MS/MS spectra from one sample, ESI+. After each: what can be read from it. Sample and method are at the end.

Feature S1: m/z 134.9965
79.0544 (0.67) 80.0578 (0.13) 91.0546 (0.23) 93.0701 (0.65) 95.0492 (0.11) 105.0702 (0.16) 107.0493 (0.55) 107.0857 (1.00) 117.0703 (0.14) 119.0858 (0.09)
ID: Formula: undetermined. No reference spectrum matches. Elutes at 1800 s.

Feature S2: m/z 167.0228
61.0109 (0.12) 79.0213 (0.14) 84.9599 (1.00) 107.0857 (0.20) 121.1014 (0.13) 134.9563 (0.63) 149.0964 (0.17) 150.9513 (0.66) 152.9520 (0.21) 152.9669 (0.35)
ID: Reads as inorganic or metal-containing ion. Elutes at 1557 s.

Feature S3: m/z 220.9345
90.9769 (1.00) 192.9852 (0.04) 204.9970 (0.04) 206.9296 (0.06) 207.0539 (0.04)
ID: Reads as inorganic or metal-containing ion. Elutes at 1479 s.

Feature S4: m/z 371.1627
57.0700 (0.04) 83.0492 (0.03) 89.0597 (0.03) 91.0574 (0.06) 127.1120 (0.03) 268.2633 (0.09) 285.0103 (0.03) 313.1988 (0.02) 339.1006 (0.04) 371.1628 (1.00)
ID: Small ions: 127.1120 C8H15O+, 89.0597 C4H9O2+, 83.0492 C5H7O+, 57.0700 C4H9+. Possible markers: 89.0597 (polyethylene glycol unit). Formula: undetermined. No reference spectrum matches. Elutes at 1363 s.

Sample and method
MS platform: Q Exactive HF
This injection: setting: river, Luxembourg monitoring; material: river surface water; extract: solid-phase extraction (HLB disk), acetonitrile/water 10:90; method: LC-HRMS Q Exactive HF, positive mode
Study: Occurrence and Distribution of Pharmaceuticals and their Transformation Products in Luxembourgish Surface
